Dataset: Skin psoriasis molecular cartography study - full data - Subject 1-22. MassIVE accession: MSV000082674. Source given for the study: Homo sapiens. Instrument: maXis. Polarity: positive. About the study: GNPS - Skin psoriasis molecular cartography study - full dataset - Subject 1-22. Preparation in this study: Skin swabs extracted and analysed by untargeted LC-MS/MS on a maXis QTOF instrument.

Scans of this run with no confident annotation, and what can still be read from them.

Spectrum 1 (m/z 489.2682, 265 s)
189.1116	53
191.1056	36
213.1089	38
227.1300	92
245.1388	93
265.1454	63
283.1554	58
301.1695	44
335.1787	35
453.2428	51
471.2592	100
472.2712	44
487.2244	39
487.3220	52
Best ion formula, uncertain: C24H41O10+. A better scan would help confirm this.

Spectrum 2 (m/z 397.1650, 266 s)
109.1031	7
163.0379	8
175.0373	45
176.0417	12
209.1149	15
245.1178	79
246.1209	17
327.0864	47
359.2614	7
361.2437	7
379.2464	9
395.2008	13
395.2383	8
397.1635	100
Ion C23H25O6+, likely [M+H]+ of C23H24O6; structure open. (p = 0.80).
Assigned peaks: 397.1635 C23H25O6+ precursor; 327.0864 C18H15O6+ (C5H10 lost); 245.1178 C15H17O3+ (C8H8O3 lost); 163.0379 C9H7O3+

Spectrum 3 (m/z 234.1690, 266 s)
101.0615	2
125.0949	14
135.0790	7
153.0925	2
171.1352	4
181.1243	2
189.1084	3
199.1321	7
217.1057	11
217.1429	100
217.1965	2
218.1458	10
Tentatively azelaic acid monoethyl ester, CCOC(=O)CCCCCCCC(=O)O (C11H20O4, [M+NH4]+). A better scan would help confirm this. (p = 0.58).
Assigned peaks: 217.1429 C11H21O4+ (NH3 lost); 199.1321 C11H19O3+ (H2O + NH3 lost); 125.0949 C8H13O+ (C3H11NO3 lost)
Ranked candidates for C11H20O4 [M+NH4]+: azelaic acid monoethyl ester, CCOC(=O)CCCCCCCC(=O)O, p=58%; other, p=42%

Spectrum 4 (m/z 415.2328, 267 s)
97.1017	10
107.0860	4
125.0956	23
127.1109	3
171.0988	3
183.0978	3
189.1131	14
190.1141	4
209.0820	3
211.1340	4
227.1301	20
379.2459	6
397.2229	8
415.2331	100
Best ion formula, uncertain: C21H35O8+. May be an in-source fragment. (p = 0.68).
Assigned peaks: 415.2331 C21H35O8+ precursor; 397.2229 C21H33O7+ (H2O lost); 211.1340 C12H19O3+; 209.0820 C11H13O4+; 189.1131 C9H17O4+; 127.1109 C8H15O+; 125.0956 C8H13O+; 107.0860 C8H11+; 97.1017 C7H13+

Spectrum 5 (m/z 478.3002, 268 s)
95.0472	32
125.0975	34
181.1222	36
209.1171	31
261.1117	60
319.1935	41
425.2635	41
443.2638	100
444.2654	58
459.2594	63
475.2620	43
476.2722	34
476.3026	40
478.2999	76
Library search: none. Ranked ion formulas (unconfirmed): C23H44NO9+, score 0.09. Precursor loses H2O + NH3 to 443.2638.

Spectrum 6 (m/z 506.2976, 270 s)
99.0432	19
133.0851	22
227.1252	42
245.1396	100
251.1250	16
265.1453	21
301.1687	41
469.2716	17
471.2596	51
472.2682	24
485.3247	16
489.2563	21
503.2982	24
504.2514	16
Best ion formula, uncertain: C24H44NO10+. A better scan would help confirm this.

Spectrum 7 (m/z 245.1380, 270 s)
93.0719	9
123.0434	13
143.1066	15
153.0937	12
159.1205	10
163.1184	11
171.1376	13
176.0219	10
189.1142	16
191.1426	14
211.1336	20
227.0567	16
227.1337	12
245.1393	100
Best ion formula, uncertain: C12H21O5+. A better scan would help confirm this.

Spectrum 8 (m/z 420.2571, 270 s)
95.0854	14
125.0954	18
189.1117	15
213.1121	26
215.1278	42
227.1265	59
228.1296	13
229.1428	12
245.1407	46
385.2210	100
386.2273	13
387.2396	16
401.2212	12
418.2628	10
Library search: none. Formula: undetermined. Precursor loses H2O + NH3 to 385.2210. Small ions: 95.0854 C7H11+.

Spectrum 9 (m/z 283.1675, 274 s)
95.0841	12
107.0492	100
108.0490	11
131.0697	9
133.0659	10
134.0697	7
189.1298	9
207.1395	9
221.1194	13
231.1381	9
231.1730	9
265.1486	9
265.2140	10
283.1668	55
Best ion formula, uncertain: C19H23O2+. A better scan would help confirm this. (p = 0.81).
Assigned peaks: 283.1668 C19H23O2+ precursor; 231.1381 C15H19O2+ (C4H4 lost); 133.0659 C9H9O+ (C10H14O lost); 107.0492 C7H7O+ (C12H16O lost)

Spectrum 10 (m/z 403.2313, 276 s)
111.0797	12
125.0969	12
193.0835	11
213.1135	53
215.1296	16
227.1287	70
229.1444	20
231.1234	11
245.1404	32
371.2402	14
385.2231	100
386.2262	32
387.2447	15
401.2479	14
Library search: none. Ranked ion formulas (unconfirmed): C19H32N4NaO4+, score 0.08. Small ions: 125.0969 C8H13O+.

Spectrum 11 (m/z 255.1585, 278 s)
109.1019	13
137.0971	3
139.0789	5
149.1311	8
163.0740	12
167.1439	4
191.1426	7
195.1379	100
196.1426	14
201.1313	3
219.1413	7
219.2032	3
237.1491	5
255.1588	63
Ion C14H23O4+, likely [M+H]+ of C14H22O4; structure open. (p = 0.85).
Assigned peaks: 255.1588 C14H23O4+ precursor; 237.1491 C14H21O3+ (H2O lost); 195.1379 C12H19O2+ (C2H4O2 lost); 191.1426 C13H19O+ (CH2O2 + H2O lost); 149.1311 C11H17+ (C3H6O4 lost); 109.1019 C8H13+ (C6H10O4 lost)

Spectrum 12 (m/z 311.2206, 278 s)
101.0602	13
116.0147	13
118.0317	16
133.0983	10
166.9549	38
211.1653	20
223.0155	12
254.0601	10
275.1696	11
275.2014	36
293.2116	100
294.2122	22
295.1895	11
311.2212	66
Ion C18H31O4+, likely [M+H]+ of C18H30O4; structure open.

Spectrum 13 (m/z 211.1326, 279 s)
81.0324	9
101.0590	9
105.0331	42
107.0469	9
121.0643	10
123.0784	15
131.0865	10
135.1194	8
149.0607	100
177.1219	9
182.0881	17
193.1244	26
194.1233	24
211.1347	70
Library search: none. Ranked ion formulas (unconfirmed): C12H19O3+, score 0.85. The first would be C12H18O3 as [M+H]+. If C12H19O3+: assigned ions: 149.0607 C9H9O2+, 131.0865 C10H11+, 121.0643 C8H9O+, 105.0331 C7H5O+, 101.0590 C5H9O2+, 81.0324 C5H5O+.

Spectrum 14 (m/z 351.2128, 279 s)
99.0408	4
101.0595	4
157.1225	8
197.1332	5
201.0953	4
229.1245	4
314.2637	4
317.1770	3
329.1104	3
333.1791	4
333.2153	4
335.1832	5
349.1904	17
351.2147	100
The ion is C18H32NaO5+. Another ion of the same compound would help confirm this.

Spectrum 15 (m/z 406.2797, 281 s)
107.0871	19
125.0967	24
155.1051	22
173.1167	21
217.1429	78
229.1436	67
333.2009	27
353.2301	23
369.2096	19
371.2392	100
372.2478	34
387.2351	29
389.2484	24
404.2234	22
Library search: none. Formula: undetermined. Small ions: 125.0967 C8H13O+.

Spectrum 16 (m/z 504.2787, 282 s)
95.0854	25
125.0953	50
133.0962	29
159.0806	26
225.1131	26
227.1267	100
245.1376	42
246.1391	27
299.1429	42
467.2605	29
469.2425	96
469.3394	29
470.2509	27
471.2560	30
[M+H]+ of C24H41NO10; a weak lead is Mycalamide A, C=C1CC(OC)(C(O)C(=O)NC2OCOC3C2OC(CC(O)CO)C(C)(C)C3OC)OC(C)C1C or something close to it. (p = 0.58).
Assigned peaks: 470.2509 C24H38O9+•; 469.2425 C24H37O9+ (H2O + NH3 lost); 246.1391 C19H18+•; 245.1376 C12H21O5+; 227.1267 C12H19O4+; 225.1131 C12H17O4+; 159.0806 C11H11O+; 125.0953 C8H13O+; 95.0854 C7H11+
Ranked candidates for C24H41NO10 [M+H]+: Mycalamide A, C=C1CC(OC)(C(O)C(=O)NC2OCOC3C2OC(CC(O)CO)C(C)(C)C3OC)OC(C)C1C, p=43%; other, p=57%

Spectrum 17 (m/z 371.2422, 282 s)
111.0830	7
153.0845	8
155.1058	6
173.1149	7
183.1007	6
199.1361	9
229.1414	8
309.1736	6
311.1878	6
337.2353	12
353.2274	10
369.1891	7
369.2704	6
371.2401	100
Best ion formula, uncertain: C20H35O6+.

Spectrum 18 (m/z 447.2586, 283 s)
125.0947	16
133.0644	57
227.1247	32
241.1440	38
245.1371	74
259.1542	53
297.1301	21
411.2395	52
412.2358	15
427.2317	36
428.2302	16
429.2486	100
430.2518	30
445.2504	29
Best ion formula, uncertain: C22H39O9+.
Assigned peaks: 429.2486 C22H37O8+ (H2O lost); 411.2395 C22H35O7+ (2 H2O lost); 259.1542 C13H23O5+ (C9H16O4 lost); 245.1371 C12H21O5+; 241.1440 C13H21O4+; 133.0644 C9H9O+

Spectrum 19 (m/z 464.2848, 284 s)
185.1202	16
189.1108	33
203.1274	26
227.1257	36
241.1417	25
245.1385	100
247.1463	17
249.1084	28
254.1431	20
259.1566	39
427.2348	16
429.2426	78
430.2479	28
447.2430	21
Best ion formula, uncertain: C22H42NO9+. Another ion of the same compound would help confirm this.

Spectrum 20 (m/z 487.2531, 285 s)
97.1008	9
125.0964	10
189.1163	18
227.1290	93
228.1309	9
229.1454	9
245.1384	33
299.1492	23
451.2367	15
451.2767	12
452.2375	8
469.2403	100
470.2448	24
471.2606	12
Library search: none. Formula: undetermined. Precursor loses H2O to 469.2403, HCl to 451.2767. Small ions: 97.1008 C7H13+.

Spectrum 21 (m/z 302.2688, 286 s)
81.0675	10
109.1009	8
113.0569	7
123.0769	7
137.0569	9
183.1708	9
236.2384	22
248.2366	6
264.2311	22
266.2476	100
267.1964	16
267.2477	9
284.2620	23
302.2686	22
Ion C17H36NO3+, likely [M+H]+ of C17H35NO3; structure open. (p = 0.80).
Assigned peaks: 302.2686 C17H36NO3+ precursor; 266.2476 C17H32NO+ (2 H2O lost); 248.2366 C17H30N+ (3 H2O lost); 236.2384 C16H30N+ (CH6O3 lost); 109.1009 C8H13+ (C9H23NO3 lost)
Ranked candidates for C17H35NO3 [M+H]+: 2-(1-hydroxytridecyl)pyrrolidine-3,4-diol, CCCCCCCCCCCCC(O)C1NCC(O)C1O, p=5%; 2-dodecyl-5-(hydroxymethyl)pyrrolidine-3,4-diol, CCCCCCCCCCCCC1NC(CO)C(O)C1O, p=5%; 2-(hydroxymethyl)-6-undecylpiperidine-3,4-diol, CCCCCCCCCCCC1CC(O)C(O)C(CO)N1, p=3%; other, p=87%

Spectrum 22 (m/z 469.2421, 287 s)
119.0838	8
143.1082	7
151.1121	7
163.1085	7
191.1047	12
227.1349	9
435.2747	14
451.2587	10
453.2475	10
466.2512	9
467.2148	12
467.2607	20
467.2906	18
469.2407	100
The ion is C22H38NaO9+. Another ion of the same compound would help confirm this.

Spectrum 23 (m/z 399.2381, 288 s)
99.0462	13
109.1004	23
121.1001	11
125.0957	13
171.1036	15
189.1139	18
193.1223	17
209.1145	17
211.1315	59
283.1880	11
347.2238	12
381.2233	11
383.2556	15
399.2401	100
Best ion formula, uncertain: C21H35O7+.

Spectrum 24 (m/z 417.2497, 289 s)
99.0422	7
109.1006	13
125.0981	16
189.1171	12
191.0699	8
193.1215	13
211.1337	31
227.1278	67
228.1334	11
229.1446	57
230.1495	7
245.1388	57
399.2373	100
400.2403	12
Best ion formula, uncertain: C21H37O8+. Another ion of the same compound would help confirm this. (p = 0.66).
Assigned peaks: 399.2373 C21H35O7+ (H2O lost); 245.1388 C12H21O5+ (C9H16O3 lost); 229.1446 C12H21O4+ (C9H16O4 lost); 227.1278 C12H19O4+ (C9H18O4 lost); 211.1337 C12H19O3+; 193.1215 C12H17O2+; 191.0699 C11H11O3+; 109.1006 C8H13+

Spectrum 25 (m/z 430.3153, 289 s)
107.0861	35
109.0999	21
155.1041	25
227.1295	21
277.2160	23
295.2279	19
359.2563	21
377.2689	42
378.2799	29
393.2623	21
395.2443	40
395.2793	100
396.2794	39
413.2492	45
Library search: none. Formula: undetermined. Precursor loses H2O + NH3 to 395.2793. Small ions: 107.0861 C8H11+.

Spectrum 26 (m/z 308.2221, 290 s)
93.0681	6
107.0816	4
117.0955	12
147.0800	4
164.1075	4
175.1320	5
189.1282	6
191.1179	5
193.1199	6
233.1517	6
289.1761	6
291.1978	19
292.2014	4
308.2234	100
Best ion formula, uncertain: C18H30NO3+.

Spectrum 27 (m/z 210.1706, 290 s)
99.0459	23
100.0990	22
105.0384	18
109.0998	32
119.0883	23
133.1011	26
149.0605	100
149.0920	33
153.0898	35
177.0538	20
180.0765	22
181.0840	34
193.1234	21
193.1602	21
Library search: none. Formula: undetermined.

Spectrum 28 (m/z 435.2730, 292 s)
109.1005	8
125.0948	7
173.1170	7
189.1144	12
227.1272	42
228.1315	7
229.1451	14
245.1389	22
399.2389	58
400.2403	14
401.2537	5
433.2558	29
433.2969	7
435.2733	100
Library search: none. Formula: undetermined.

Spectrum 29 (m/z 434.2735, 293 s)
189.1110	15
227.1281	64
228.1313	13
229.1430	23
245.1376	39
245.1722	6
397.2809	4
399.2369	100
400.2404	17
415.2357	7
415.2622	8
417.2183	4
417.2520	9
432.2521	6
Best ion formula, uncertain: C21H40NO8+.
Assigned peaks: 399.2369 C21H35O7+ (H2O + NH3 lost); 245.1376 C12H21O5+ (C9H19NO3 lost); 229.1430 C12H21O4+; 227.1281 C12H19O4+; 189.1110 C9H17O4+
